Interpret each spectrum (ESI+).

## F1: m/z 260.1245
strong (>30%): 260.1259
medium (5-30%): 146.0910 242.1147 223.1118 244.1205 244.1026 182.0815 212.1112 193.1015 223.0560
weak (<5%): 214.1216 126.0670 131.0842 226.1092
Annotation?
Tentative composition C10H18N3O5+. This ion alone may not settle the call. RT = 0.5 min

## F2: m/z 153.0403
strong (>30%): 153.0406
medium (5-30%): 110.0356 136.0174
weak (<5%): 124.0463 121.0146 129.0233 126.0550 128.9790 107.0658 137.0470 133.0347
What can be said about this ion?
Tentative composition C5H5N4O2+. A better scan would help confirm this. RT = 0.6 min

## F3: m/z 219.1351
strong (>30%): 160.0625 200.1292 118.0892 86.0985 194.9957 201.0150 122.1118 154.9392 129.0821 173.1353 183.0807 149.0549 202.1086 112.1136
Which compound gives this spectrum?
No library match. Formula: undetermined. Precursor loses NH3 to 202.1086, C3H9N to 160.0625. Fragments with one fitting formula: 160.0625 C7H6N5+. RT = 0.6 min

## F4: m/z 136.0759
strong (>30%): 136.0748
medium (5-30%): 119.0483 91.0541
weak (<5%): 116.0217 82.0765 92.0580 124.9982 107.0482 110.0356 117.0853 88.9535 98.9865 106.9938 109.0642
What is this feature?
Composition C8H10NO+; not identified further. Possibly formed in the source. RT = 0.6 min

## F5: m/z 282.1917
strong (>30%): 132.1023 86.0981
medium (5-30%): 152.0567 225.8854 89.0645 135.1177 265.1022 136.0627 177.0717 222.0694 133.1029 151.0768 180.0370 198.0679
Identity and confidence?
C12H28NO6+; most likely C12H27NO6 as [M+H]+. No structure assigned. A better scan would help confirm this. (p = 0.78). RT = 0.7 min.
Structure candidates for C12H27NO6 [M+H]+, most likely first: OCCOCCOCCOCCN(CCO)CCO, p=13%; OCCOCCNCCOCCOCCOCCO, p=5%; not listed, p=82%
Fragment ions: 152.0567 C4H10NO5+ (C8H18O lost); 135.1177 C10H15+ (C2H13NO6 lost); 132.1023 C6H14NO2+ (C6H14O4 lost)

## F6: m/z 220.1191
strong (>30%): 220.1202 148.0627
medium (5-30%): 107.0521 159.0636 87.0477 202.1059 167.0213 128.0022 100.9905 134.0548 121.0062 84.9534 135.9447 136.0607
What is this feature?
[M+H]+ of C10H13N5O; a weak lead is Zeatin, CC(=CCNc1nc[nH]c2ncnc1-2)CO or something close to it. RT = 0.9 min

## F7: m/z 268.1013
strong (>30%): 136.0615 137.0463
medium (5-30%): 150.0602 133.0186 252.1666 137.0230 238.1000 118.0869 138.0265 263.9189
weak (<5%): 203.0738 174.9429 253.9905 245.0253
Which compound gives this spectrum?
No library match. Formula: undetermined. Fragments with one fitting formula: 118.0869 C5H12NO2+. RT = 0.9 min

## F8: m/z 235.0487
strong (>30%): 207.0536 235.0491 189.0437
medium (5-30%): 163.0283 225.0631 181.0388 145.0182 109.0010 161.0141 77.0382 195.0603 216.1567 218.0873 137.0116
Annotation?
Likely metal adduct ion. (p = 0.86). RT = 1.0 min

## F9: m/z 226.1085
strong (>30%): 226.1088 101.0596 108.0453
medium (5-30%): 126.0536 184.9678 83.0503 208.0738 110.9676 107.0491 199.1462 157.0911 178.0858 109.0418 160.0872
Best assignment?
Tentative composition C11H16NO4+. A better scan would help confirm this. RT = 1.0 min

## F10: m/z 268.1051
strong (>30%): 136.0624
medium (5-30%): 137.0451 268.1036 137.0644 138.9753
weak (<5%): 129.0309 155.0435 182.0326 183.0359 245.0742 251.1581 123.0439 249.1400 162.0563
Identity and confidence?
Tentative composition C10H14N5O4+. A better scan would help confirm this. (p = 0.77). RT = 1.0 min.
Structure candidates for C10H13N5O4 [M+H]+, most likely first: Adenosine, Nc1ncnc2c1ncn2C1OC(CO)C(O)C1O, p=19%; not listed, p=81%
Fragment ions: 268.1036 precursor; 136.0624 C5H6N5+ (C5H8O4 lost); 123.0439 C7H7O2+ (C3H7N5O2 lost)

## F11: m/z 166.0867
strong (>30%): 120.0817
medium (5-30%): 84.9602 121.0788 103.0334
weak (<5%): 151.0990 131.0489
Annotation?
Likely Phenylalanine, NC(Cc1ccccc1)C(=O)O (C9H11NO2, [M+H]+). Likely class: Carboxylic acids and derivatives. (p = 0.89). RT = 1.0 min.
Structure candidates for C9H11NO2 [M+H]+, most likely first: Phenylalanine, NC(Cc1ccccc1)C(=O)O, p=89%; not listed, p=11%
Fragment ions: 131.0489 C9H7O+ (H2O + NH3 lost); 120.0817 C8H10N+ phenylalanine immonium

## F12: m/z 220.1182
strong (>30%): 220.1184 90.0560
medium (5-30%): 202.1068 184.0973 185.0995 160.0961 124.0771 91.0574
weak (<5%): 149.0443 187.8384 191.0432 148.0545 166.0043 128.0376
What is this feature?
[M+H]+ of C9H17NO5; best candidate, uncertain: pantothenic acid, CC(C)(CO)C(O)C(=O)NCCC(=O)O. (p = 0.56). RT = 1.9 min.
Structure candidates for C9H17NO5 [M+H]+, most likely first: pantothenic acid, CC(C)(CO)C(O)C(=O)NCCC(=O)O, p=56%; not listed, p=44%
Fragment ions: 220.1184 precursor; 184.0973 C9H14NO3+ (2 H2O lost); 149.0443 C5H9O5+ (C4H9N lost); 90.0560 C3H8NO2+ (C6H10O3 lost)

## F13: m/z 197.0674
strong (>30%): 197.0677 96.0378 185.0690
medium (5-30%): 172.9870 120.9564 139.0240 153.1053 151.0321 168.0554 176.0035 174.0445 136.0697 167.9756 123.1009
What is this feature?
Composition C7H9N4O3+; not identified further. A better scan would help confirm this. RT = 2.0 min

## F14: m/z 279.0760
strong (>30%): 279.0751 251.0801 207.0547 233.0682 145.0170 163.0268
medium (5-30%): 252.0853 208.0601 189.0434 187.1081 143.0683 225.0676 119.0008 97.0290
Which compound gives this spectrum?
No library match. Formula: undetermined. Fragments with one fitting formula: 97.0290 C5H5O2+. RT = 2.1 min

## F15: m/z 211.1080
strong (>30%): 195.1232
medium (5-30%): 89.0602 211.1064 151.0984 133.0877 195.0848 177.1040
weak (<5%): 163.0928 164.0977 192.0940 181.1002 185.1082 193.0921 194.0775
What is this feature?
Tentative composition C10H15N2O3+. A better scan would help confirm this. Some main peaks are unassigned, so the spectrum may be mixed. RT = 2.1 min

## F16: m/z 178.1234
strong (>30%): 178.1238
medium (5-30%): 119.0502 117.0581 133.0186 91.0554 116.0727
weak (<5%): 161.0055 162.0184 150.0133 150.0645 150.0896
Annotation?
Composition C11H16NO+; not identified further. A better scan would help confirm this. (p = 0.97). RT = 2.1 min.
Structure candidates for C11H16NO [M]+, most likely first: trimethyl(phenacyl)azanium, C[N+](C)(C)CC(=O)c1ccccc1, p=13%; [(E)-2-(4-hydroxyphenyl)ethenyl]-trimethylazanium, C[N+](C)(C)C=Cc1ccc(O)cc1, p=5%; not listed, p=82%
Fragment ions: 178.1238 precursor; 119.0502 C8H7O+ (C3H9N lost); 117.0581 C8H7N+•; 91.0554 C7H7+ (C4H9NO lost)

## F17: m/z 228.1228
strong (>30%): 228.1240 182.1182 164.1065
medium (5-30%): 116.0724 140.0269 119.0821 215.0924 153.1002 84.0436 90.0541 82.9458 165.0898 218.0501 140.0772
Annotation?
Tentative composition C11H18NO4+. RT = 2.1 min

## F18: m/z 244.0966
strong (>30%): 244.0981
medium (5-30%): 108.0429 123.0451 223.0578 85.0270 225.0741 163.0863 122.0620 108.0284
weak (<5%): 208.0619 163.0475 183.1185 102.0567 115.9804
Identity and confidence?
Tentative composition C14H14NO3+. A better scan would help confirm this. RT = 2.2 min

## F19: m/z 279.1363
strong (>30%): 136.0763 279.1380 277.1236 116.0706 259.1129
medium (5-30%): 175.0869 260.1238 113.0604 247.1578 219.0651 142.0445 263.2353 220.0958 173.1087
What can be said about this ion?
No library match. Formula: undetermined. Fragments with one fitting formula: 136.0763 C8H10NO+, 116.0706 C5H10NO2+, 113.0604 C6H9O2+. Often a marker: 136.0763 (tyrosine immonium); isomers are possible. RT = 2.2 min

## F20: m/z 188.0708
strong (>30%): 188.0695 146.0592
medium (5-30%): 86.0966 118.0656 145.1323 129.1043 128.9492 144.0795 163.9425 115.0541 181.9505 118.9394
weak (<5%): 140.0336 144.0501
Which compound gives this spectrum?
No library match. Formula: undetermined. Fragments with one fitting formula: 118.0656 C8H8N+, 115.0541 C9H7+. RT = 2.2 min

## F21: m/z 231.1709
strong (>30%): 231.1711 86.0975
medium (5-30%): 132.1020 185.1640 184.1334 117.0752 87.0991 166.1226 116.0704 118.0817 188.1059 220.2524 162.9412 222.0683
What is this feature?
C11H23N2O3+; most likely C11H22N2O3 as [M+H]+. No structure assigned. Likely class: Carboxylic acids and derivatives. A better scan would help confirm this. (p = 0.90). RT = 2.3 min.
Structure candidates for C11H22N2O3 [M+H]+, most likely first: Valylleucine, CC(C)CC(NC(=O)C(N)C(C)C)C(=O)O, p=7%; ValylIsoleucine, CCC(C)C(NC(=O)C(N)C(C)C)C(=O)O, p=6%; Leucylvaline, CC(C)CC(N)C(=O)NC(C(=O)O)C(C)C, p=5%; CCCCNCC(=O)NC(C(=O)O)C(C)C, p=3%; 2-(5-aminopentanoylamino)-4-methylpentanoic acid, CC(C)CC(NC(=O)CCCCN)C(=O)O, p=3%; not listed, p=76%
Fragment ions: 231.1711 precursor; 184.1334 C10H18NO2+ (CH5NO lost); 166.1226 C10H16NO+ (CH7NO2 lost); 132.1020 C6H14NO2+ (C5H9NO lost); 116.0704 C5H10NO2+ (C6H13NO lost); 86.0975 C5H12N+ (C6H11NO3 lost)

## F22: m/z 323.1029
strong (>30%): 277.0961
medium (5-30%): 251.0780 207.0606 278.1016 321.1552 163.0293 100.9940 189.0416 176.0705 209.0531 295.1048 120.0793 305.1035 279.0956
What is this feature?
Tentative composition C18H15N2O4+. A better scan would help confirm this. RT = 2.3 min

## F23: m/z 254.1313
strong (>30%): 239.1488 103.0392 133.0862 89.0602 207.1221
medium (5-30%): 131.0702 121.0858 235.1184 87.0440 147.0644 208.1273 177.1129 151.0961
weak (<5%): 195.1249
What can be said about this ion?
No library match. Formula: undetermined. RT = 2.3 min

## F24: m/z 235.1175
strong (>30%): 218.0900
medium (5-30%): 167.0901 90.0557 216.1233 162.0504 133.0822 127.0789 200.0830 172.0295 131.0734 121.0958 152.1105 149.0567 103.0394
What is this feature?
Tentative composition C10H19O6+. This ion alone may not settle the call. RT = 2.3 min

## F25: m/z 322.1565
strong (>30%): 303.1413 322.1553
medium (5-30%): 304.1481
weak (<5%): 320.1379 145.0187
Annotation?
Tentative composition C19H20N3O2+. A better scan would help confirm this. RT = 2.4 min

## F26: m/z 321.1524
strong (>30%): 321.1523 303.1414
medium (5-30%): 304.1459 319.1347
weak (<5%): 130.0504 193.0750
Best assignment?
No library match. Tentative formulas, best first: C18H25O3S+ 0.13. Precursor loses H2O to 303.1414. RT = 2.4 min

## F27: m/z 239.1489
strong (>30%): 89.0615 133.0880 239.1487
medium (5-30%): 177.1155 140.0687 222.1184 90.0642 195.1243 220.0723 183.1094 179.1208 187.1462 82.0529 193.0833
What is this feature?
Composition C10H23O6+; not identified further. A better scan would help confirm this. Some main peaks are unassigned, so the spectrum may be mixed. RT = 2.4 min

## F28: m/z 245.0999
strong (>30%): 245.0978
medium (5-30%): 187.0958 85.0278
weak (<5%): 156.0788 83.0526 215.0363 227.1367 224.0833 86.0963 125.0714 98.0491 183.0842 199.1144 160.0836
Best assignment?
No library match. Formula: undetermined. Fragments with one fitting formula: 125.0714 C6H9N2O+, 86.0963 C5H12N+. Often a marker: 86.0963 (leucine or isoleucine immonium); isomers are possible. RT = 2.4 min

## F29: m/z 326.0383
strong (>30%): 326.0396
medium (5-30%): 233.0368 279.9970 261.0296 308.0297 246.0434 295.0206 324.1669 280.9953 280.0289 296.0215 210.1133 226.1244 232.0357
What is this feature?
Tentative composition C11H12N5O3S2+. A better scan would help confirm this. RT = 2.4 min

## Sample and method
Organism: Homo sapiens
Acquired on: maXis
Study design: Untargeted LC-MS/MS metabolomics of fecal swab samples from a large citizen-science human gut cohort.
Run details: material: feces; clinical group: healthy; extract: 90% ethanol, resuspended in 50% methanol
Title: AmericanGut3K dataset
Accession: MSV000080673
